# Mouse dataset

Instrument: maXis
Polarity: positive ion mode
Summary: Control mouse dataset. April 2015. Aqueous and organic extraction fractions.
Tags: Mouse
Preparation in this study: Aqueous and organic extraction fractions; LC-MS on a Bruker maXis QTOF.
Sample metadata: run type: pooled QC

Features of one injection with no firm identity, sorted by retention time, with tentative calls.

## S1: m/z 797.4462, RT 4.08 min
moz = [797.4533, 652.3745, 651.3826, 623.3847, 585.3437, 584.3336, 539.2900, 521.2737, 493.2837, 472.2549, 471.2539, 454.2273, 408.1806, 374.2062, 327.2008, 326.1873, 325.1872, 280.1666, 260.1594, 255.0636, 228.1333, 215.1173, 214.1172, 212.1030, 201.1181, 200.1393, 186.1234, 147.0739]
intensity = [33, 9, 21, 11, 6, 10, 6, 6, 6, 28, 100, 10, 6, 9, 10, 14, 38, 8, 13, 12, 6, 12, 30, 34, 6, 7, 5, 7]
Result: Ion formula probably C35H61N10O11+.
Peak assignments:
  186.1234: C8H16N3O2+
  200.1393: C9H18N3O2+
  214.1172: C9H16N3O3+
  215.1173: C13H15N2O+
  228.1333: C10H18N3O3+
  797.4533: precursor

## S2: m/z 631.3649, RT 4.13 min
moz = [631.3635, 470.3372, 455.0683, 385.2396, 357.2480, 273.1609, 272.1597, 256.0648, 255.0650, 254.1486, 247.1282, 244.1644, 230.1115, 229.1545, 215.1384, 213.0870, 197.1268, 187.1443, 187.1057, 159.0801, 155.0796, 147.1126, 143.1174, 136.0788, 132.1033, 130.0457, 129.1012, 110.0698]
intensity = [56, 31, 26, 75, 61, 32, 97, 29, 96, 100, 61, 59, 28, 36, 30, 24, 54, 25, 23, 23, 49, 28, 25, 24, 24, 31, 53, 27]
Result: Ion formula probably C28H51N6O10+. This scan alone may not settle the call.
Peak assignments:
  110.0698: C5H8N3+
  143.1174: C7H15N2O+
  147.1126: C6H15N2O2+
  155.0796: C5H9N5O+•
  159.0801: C11H11O+
  187.1443: C9H19N2O2+
  197.1268: C10H17N2O2+
  215.1384: C10H19N2O3+
  229.1545: C11H21N2O3+
  230.1115: C9H16N3O4+
  244.1644: C11H22N3O3+
  254.1486: C12H20N3O3+
  272.1597: C12H22N3O4+
  357.2480: C17H33N4O4+
  631.3635: precursor

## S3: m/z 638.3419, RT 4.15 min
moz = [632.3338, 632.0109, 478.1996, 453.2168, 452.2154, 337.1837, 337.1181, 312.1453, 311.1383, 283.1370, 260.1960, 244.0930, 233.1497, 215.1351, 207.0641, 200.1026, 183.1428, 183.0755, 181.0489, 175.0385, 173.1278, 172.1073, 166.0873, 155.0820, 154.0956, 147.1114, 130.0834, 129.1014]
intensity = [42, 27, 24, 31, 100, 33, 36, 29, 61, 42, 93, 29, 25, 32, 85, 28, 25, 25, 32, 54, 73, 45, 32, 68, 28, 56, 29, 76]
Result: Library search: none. Formula: undetermined. By mass alone: 147.1114 C6H15N2O2+.

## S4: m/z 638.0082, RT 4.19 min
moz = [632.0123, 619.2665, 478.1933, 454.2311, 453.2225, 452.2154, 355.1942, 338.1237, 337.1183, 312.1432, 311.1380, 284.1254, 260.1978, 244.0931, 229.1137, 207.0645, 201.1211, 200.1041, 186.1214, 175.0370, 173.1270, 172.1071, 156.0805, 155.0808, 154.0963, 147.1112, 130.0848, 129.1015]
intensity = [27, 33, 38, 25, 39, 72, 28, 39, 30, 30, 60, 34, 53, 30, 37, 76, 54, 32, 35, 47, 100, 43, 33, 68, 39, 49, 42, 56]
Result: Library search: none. Formula: undetermined. By mass alone: 156.0805 C11H10N+, 154.0963 C7H12N3O+, 147.1112 C6H15N2O2+.

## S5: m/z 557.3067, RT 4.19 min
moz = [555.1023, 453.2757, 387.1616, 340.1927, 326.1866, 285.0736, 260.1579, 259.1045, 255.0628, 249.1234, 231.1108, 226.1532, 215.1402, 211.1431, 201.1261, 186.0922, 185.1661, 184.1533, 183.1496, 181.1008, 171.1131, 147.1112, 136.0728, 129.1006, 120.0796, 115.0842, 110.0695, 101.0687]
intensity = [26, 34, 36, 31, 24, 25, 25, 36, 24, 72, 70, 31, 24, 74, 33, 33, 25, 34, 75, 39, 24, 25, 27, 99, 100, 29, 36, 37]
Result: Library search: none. Formula: undetermined. By mass alone: 147.1112 C6H15N2O2+, 120.0796 C8H10N+.

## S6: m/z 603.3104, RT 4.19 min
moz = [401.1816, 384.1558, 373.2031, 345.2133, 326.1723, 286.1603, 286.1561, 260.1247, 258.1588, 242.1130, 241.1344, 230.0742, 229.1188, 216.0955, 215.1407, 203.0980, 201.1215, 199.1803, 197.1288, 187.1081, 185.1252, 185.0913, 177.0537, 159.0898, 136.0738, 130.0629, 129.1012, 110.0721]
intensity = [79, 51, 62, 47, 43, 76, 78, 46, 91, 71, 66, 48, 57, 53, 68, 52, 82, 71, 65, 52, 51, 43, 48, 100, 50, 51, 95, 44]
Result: Ion C29H43N6O8+, likely [M+H]+ of C29H42N6O8; structure open. This scan alone may not settle the call.
Peak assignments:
  136.0738: C6H8N4+•
  177.0537: C10H9O3+
  185.0913: C8H13N2O3+
  199.1803: C11H23N2O+
  201.1215: C9H17N2O3+
  229.1188: C11H13N6+
  242.1130: C10H16N3O4+
  258.1588: C15H20N3O+
  286.1561: C21H20N+
  286.1603: C9H24N3O7+
  326.1723: C20H24NO3+
  373.2031: C11H29N6O8+
  401.1816: C20H25N4O5+
Possible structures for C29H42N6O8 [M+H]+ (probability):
  CCC(C)C(NC(=O)C(CC(=O)O)NC(=O)C(NC(=O)C(N)Cc1c[nH]c2ccccc12)C(C)C)C(=O)NC(C)C(=O)O (in silico) (6%)
  CC(C)CC(NC(=O)C(CC(=O)O)NC(=O)C(NC(=O)C(N)Cc1c[nH]c2ccccc12)C(C)C)C(=O)NC(C)C(=O)O (in silico) (5%)
  something else (89%)

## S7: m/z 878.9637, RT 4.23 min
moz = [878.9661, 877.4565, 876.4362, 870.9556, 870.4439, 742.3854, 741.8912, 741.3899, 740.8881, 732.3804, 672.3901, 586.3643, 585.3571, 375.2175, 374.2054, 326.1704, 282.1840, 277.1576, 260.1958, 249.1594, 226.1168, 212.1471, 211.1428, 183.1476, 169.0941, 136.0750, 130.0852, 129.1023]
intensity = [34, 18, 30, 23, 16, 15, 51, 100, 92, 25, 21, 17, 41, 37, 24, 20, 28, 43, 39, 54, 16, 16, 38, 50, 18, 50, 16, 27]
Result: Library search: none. Formula: undetermined.

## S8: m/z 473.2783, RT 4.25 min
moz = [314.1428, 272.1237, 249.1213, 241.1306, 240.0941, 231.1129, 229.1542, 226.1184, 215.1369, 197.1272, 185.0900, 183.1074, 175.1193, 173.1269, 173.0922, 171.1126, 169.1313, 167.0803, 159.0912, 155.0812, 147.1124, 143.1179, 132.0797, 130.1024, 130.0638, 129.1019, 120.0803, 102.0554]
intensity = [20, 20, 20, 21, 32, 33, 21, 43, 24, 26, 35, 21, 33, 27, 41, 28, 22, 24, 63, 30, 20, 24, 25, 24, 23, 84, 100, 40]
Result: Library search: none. Formula: undetermined. By mass alone: 143.1179 C7H15N2O+, 132.0797 C9H10N+, 130.0638 C9H8N+, 120.0803 C8H10N+, 102.0554 C4H8NO2+.

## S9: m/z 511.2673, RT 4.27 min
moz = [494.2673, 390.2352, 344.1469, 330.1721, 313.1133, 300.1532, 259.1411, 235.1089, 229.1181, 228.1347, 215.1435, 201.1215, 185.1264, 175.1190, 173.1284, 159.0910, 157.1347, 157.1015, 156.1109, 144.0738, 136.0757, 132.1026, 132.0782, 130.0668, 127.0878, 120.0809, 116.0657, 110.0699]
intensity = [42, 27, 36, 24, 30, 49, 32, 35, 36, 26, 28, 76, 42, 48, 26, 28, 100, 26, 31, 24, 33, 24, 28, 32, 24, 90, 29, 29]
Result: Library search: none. Formula: undetermined. By mass alone: 159.0910 C10H11N2+, 157.1015 C12H13+, 136.0757 C8H10NO+, 120.0809 C8H10N+.

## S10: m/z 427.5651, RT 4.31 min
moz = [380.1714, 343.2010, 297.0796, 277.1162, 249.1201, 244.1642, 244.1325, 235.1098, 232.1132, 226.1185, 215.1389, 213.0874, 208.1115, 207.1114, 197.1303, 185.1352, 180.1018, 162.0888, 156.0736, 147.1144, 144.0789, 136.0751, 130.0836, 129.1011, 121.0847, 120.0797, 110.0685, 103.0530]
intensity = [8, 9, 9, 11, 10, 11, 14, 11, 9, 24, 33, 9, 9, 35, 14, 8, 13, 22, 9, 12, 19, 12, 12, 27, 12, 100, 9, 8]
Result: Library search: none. Formula: undetermined. By mass alone: 120.0797 C8H10N+, 103.0530 C8H7+.

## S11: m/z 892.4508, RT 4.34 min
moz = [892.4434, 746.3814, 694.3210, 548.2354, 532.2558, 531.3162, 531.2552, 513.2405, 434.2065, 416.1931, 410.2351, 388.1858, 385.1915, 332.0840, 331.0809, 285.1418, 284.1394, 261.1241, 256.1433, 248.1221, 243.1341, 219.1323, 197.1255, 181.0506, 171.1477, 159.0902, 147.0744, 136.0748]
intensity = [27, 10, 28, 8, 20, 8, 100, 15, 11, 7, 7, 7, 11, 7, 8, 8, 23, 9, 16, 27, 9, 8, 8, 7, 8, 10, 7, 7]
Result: [M+H]+ of C44H61N9O11; probably CC(C)C(N)C(=O)NC(C(=O)NC(Cc1ccc(O)cc1)C(=O)N1CCCC1C(=O)NC(Cc1c[nH]c2ccccc12)C(=O)NC(C(=O)NC(CCC(N)=O)C(=O)O)C(C)O)C(C)C or a near isomer.
Peak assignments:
  136.0748: C8H10NO+
  159.0902: C10H11N2+
  171.1477: C9H19N2O+
  219.1323: C9H19N2O4+
  248.1221: C9H18N3O5+
  256.1433: C15H18N3O+
  694.3210: C38H48NO11+ loss of C6H14N8
  892.4434: precursor
Possible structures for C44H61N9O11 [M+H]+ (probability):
  CC(C)C(N)C(=O)NC(C(=O)NC(Cc1ccc(O)cc1)C(=O)N1CCCC1C(=O)NC(Cc1c[nH]c2ccccc12)C(=O)NC(C(=O)NC(CCC(N)=O)C(=O)O)C(C)O)C(C)C (71%)
  something else (29%)

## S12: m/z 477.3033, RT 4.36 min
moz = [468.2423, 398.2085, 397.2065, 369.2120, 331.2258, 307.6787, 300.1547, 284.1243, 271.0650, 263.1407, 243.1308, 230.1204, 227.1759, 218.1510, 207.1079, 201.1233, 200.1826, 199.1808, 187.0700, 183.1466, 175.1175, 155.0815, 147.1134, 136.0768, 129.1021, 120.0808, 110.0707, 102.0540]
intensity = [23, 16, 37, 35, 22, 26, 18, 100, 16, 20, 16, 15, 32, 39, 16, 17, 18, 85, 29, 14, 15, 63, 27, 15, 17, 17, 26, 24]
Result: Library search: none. Formula: undetermined. By mass alone: 120.0808 C8H10N+, 102.0540 C4H8NO2+.

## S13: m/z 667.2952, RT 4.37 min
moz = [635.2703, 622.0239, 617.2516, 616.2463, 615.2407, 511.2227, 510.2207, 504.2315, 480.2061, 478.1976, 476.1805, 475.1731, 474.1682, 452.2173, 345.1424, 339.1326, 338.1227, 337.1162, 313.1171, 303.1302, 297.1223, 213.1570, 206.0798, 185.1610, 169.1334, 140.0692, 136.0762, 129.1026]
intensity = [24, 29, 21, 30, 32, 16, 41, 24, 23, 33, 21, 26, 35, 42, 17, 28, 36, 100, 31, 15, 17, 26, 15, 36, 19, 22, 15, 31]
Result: Ion C34H43N4O10+, likely [M+H]+ of C34H42N4O10; structure open. This scan alone may not settle the call.
Peak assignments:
  140.0692: C7H10NO2+
  169.1334: C9H17N2O+
  206.0798: C11H12NO3+
  297.1223: C17H17N2O3+
  313.1171: C17H17N2O4+
  337.1162: C19H17N2O4+
  338.1227: C16H20NO7+
  339.1326: C19H19N2O4+
  345.1424: C18H21N2O5+
  474.1682: C31H24NO4+ loss of C3H19N3O6
  475.1731: C28H27O7+ loss of C6H16N4O3
  480.2061: C23H32N2O9+•
  504.2315: C25H34N3O8+ loss of C9H9NO2
  510.2207: C27H32N3O7+ loss of C7H11NO3
  615.2407: C33H35N4O8+ loss of CH8O2
  616.2463: C33H36N4O8+•
  635.2703: C33H39N4O9+ loss of CH4O
Possible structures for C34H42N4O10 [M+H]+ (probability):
  COC(=O)C1C(=O)c2c([nH]c(CC3NC(=O)C(C)=C3CCO)c2C)C1c1[nH]c(CC2NC(=O)C(C(O)CO)=C2C)c(C)c1CCC(=O)O (in silico) (13%)
  something else (87%)

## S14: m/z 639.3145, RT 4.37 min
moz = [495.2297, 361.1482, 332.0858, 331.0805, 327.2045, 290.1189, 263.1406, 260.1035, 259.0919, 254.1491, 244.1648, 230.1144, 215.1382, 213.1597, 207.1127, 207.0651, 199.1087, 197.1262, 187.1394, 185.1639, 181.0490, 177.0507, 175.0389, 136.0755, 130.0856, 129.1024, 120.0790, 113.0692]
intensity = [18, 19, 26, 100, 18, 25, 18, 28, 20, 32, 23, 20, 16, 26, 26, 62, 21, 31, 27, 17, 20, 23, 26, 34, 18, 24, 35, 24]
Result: Ion C29H47N6O8S+, likely [M+H]+ of C29H46N6O8S; structure open. This scan alone may not settle the call.
Peak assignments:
  130.0856: C6H12NO2+
  136.0755: C8H10NO+
  185.1639: C10H21N2O+
  199.1087: C12H13N3+•
  207.1127: C11H15N2O2+
  213.1597: C11H21N2O2+
  215.1382: C10H19N2O3+
  244.1648: C11H22N3O3+
  254.1491: C12H20N3O3+
  290.1189: C16H20NO2S+

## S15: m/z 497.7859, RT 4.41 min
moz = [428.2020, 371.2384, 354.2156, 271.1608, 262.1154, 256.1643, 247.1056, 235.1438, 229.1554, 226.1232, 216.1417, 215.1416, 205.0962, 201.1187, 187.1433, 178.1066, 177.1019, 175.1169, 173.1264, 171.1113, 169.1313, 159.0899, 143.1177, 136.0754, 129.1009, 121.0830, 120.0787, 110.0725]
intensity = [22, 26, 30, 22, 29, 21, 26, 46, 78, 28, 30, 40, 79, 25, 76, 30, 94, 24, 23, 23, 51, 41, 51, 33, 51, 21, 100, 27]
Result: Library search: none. Formula: undetermined. By mass alone: 143.1177 C7H15N2O+, 136.0754 C8H10NO+.

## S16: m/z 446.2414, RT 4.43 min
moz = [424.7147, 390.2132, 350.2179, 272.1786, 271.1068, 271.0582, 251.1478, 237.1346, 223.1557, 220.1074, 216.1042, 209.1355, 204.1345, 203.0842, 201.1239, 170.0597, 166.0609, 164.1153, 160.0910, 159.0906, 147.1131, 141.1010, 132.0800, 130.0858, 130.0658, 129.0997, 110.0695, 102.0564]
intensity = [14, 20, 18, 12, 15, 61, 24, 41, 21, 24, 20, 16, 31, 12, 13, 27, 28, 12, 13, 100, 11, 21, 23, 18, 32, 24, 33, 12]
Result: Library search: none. Formula: undetermined. By mass alone: 159.0906 C10H11N2+, 132.0800 C9H10N+.

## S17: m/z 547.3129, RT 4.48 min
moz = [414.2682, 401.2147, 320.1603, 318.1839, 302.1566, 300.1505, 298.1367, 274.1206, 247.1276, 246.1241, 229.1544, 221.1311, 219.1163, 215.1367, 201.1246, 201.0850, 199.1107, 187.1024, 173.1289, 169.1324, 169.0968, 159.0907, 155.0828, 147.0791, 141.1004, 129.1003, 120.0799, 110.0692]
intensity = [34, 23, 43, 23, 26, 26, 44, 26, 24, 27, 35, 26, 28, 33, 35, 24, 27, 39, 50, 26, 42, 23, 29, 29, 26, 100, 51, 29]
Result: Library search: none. Formula: undetermined. By mass alone: 159.0907 C10H11N2+, 120.0799 C8H10N+.

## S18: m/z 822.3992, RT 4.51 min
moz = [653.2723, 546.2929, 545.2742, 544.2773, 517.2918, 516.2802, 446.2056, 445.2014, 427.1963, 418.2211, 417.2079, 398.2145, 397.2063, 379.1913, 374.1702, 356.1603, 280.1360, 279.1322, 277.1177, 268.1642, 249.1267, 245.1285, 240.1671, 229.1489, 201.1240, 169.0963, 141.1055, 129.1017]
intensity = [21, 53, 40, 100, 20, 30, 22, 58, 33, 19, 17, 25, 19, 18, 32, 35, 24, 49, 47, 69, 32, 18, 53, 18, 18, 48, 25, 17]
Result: Ion C41H56N7O11+, likely [M+H]+ of C41H55N7O11; structure open. Class: Carboxylic acids and derivatives.
Peak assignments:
  169.0963: C8H13N2O2+
  201.1240: C12H15N3+•
  240.1671: C10H20N6O+•
  245.1285: C14H17N2O2+
  249.1267: C18H17O+
  268.1642: C13H22N3O3+

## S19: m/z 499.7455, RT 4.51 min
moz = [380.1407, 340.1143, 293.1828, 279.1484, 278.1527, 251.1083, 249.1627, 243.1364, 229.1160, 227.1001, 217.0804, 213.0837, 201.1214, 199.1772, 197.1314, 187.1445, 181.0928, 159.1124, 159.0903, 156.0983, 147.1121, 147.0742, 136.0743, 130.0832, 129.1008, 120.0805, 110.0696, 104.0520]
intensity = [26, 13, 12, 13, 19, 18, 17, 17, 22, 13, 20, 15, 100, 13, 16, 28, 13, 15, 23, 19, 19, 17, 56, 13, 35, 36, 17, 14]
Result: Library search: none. Formula: undetermined. By mass alone: 159.0903 C10H11N2+, 120.0805 C8H10N+.
